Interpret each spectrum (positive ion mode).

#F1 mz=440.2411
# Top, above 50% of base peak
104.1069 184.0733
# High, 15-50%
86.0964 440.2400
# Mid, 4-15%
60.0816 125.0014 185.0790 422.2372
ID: A weak lead: PC 11:0, C19H38NO8P, [M+H]+. RT = 2.9 min.
Fragment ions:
- m/z 60.0816 C3H10N+
- m/z 86.0964 C5H12N+
- m/z 104.1069 C5H14NO+
- m/z 184.0733 C5H15NO4P+
- m/z 440.2400 C19H39NO8P+ (precursor)

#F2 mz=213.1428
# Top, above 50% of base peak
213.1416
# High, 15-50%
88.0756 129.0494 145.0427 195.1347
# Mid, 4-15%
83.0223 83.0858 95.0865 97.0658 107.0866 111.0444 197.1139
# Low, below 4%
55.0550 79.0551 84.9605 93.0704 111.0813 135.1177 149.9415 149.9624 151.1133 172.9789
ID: Fragments with one fitting formula: 93.0704 C7H9+, 83.0858 C6H11+, 79.0551 C6H7+, 55.0550 C4H7+. No confident formula. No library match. RT = 2.7 min

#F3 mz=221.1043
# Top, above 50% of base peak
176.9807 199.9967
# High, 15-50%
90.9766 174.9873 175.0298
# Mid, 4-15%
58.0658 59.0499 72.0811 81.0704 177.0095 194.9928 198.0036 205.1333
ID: Tentative composition C10H18KN2O+. This ion alone may not settle the call. Much of the strong signal is not assigned to this ion. RT = 2.8 min

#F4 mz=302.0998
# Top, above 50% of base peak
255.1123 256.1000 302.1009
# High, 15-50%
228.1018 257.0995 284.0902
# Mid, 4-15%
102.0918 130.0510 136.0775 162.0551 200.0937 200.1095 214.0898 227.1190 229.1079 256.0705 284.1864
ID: Losses from the precursor: H2O to 284.0902. Fragments with one fitting formula: 102.0918 C5H12NO+. No confident formula. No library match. RT = 2.7 min

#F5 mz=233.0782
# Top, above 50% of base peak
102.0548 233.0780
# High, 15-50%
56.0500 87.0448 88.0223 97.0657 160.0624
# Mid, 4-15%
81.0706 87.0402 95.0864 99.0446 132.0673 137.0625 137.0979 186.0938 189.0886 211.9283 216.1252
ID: The ion is C11H14NaO4+. This ion alone may not settle the call. RT = 2.8 min

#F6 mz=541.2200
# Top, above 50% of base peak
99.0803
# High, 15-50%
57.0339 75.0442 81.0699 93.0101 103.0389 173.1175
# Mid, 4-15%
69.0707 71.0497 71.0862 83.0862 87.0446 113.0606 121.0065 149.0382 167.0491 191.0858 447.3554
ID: Fragments with one fitting formula: 173.1175 C9H17O3+, 103.0389 C4H7O3+, 83.0862 C6H11+, 81.0699 C6H9+, 75.0442 C3H7O2+, 71.0862 C5H11+, 71.0497 C4H7O+, 69.0707 C5H9+, 57.0339 C3H5O+. No confident formula. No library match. RT = 2.9 min

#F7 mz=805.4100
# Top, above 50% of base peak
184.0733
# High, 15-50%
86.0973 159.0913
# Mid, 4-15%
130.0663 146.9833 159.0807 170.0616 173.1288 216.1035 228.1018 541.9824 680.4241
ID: Fragments with one fitting formula: 159.0913 C10H11N2+, 86.0973 C5H12N+. No confident formula. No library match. RT = 2.7 min

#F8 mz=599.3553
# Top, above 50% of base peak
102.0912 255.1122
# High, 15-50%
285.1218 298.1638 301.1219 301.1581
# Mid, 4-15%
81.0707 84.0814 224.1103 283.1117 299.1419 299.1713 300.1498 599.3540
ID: Fragments with one fitting formula: 84.0814 C5H10N+, 81.0707 C6H9+. No confident formula. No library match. RT = 2.8 min

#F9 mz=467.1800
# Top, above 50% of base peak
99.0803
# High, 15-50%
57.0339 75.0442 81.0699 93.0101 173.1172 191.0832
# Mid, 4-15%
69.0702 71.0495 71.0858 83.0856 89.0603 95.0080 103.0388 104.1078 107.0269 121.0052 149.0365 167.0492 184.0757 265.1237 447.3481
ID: Fragments with one fitting formula: 103.0388 C4H7O3+, 89.0603 C4H9O2+, 83.0856 C6H11+, 81.0699 C6H9+, 75.0442 C3H7O2+, 71.0858 C5H11+, 71.0495 C4H7O+, 69.0702 C5H9+, 57.0339 C3H5O+. No confident formula. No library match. RT = 2.9 min

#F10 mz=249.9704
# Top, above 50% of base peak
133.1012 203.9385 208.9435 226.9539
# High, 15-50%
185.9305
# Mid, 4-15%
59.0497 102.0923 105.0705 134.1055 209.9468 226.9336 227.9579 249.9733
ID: Likely inorganic or metal-containing ion. A better scan would help confirm this. RT = 2.7 min

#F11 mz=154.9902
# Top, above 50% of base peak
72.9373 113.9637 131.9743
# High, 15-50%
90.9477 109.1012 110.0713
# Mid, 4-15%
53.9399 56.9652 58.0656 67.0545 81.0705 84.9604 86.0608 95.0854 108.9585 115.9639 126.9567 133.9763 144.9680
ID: Likely inorganic or metal-containing ion. RT = 2.7 min

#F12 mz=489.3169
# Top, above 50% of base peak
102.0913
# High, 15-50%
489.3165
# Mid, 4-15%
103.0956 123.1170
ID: Fragments with one fitting formula: 123.1170 C9H15+. Ranked ion formulas (unconfirmed): C24H45N2O8+ 0.23. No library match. RT = 2.9 min

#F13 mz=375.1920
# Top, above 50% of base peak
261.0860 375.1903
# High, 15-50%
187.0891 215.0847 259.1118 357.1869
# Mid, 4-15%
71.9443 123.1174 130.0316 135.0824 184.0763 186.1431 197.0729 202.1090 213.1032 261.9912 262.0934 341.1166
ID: Tentative composition C20H27N2O5+. A better scan would help confirm this. RT = 2.7 min.
Chance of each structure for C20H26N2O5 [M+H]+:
- CC(C)CC1(C(=O)O)NC(c2ccccc2O)C2C(=O)N(C(C)C)C(=O)C21, p=0.10
- something else, p=0.90
Fragment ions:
- m/z 123.1174 C9H15+
- m/z 184.0763 C12H10NO+
- m/z 213.1032 C13H13N2O+
- m/z 215.0847 C17H11+
- m/z 259.1118 C19H15O+
- m/z 261.0860 C13H13N2O4+
- m/z 262.0934 C13H14N2O4+•
- m/z 375.1903 C20H27N2O5+ (precursor)

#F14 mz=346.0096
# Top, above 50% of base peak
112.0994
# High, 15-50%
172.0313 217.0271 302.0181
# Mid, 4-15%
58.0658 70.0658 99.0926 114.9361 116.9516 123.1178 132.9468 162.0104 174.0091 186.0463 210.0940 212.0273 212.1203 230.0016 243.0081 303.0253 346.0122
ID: Fragments with one fitting formula: 99.0926 C5H11N2+, 70.0658 C4H8N+. No confident formula. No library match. RT = 2.8 min

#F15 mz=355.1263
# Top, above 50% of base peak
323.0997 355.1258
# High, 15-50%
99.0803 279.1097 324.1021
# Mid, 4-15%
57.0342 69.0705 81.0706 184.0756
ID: Tentative composition C17H20N2NaO5+. A better scan would help confirm this. RT = 2.9 min.
Fragment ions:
- m/z 57.0342 C3H5O+
- m/z 69.0705 C5H9+
- m/z 81.0706 C6H9+
- m/z 99.0803 C6H11O+
- m/z 184.0756 C12H10NO+
- m/z 279.1097 C15H16N2NaO2+ (C2H4O3 lost)
- m/z 323.0997 C16H16N2NaO4+ (CH4O lost)
- m/z 355.1258 C17H20N2NaO5+ (precursor)

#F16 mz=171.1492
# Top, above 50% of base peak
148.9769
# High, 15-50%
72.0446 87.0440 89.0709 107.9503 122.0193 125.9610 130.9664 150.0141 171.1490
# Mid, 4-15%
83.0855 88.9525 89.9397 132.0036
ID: Tentative composition C9H19N2O+. A better scan would help confirm this. Much of the strong signal is not assigned to this ion. RT = 2.8 min

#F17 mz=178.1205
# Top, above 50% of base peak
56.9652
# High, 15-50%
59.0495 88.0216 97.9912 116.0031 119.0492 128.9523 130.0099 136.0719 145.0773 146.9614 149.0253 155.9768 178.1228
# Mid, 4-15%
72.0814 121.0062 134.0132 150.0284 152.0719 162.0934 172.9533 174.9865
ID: The ion is C9H17NNaO+. This ion alone may not settle the call. Much of the strong signal is not assigned to this ion. RT = 2.8 min

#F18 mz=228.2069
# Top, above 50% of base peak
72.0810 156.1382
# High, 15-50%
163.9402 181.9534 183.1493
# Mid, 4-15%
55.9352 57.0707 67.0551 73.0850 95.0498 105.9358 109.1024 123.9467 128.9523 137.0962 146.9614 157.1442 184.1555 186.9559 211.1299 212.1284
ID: Tentative composition C12H26N3O+. A better scan would help confirm this. RT = 2.8 min.
Fragment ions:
- m/z 57.0707 C4H9+
- m/z 67.0551 C5H7+
- m/z 72.0810 C4H10N+
- m/z 95.0498 C6H7O+
- m/z 156.1382 C9H18NO+ (C3H8N2 lost)
- m/z 183.1493 C10H19N2O+ (C2H7N lost)

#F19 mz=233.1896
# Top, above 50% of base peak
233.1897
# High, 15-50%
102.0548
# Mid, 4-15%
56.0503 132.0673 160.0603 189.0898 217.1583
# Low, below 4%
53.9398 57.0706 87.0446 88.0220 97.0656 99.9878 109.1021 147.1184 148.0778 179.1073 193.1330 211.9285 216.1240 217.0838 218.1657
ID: Tentative composition C16H25O+. This spectrum alone may not be enough to confirm it. RT = 2.9 min

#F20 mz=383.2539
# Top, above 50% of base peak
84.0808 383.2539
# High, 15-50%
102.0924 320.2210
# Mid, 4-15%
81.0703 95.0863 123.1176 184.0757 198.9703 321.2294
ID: Ranked ion formulas (unconfirmed): C20H35N2O5+ 0.67. If right, neutral C20H34N2O5, [M+H]+. If C20H35N2O5+: fragments: 320.2210 C19H30NO3+, 184.0757 C12H10NO+, 123.1176 C9H15+, 95.0863 C7H11+, 84.0808 C5H10N+, 81.0703 C6H9+. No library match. RT = 2.9 min

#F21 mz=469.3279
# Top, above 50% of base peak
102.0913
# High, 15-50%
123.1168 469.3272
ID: Tentative composition C28H46NaO4+. This ion alone may not settle the call. Much of the strong signal is not assigned to this ion. RT = 2.8 min

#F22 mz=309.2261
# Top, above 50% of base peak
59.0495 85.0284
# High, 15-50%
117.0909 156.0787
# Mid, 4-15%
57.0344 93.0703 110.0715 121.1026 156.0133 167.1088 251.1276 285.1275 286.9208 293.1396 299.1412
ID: Tentatively PPG (5), CC(O)COC(C)COC(C)COC(C)COC(C)CO (C15H32O6, [M+H]+). Class: Organooxygen compounds. RT = 2.9 min.
Chance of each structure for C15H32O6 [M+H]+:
- PPG (5), CC(O)COC(C)COC(C)COC(C)COC(C)CO, p=0.57
- CC(O)COCC(C)OC(C)COCC(C)OC(C)CO, p=0.03
- something else, p=0.40
Fragment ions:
- m/z 57.0344 C3H5O+
- m/z 59.0495 C3H7O+
- m/z 85.0284 C4H5O2+
- m/z 93.0703 C7H9+
- m/z 117.0909 C6H13O2+

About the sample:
Species: Homo sapiens
Mass spectrometer: Q Exactive
Preparation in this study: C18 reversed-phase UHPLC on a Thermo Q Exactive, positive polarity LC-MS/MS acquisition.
Method: C18 RP-UHPLC, positive mode, Q Exactive
Material: blood plasma
Study: ONR HumanStudy
Tags: Sleep
Accession: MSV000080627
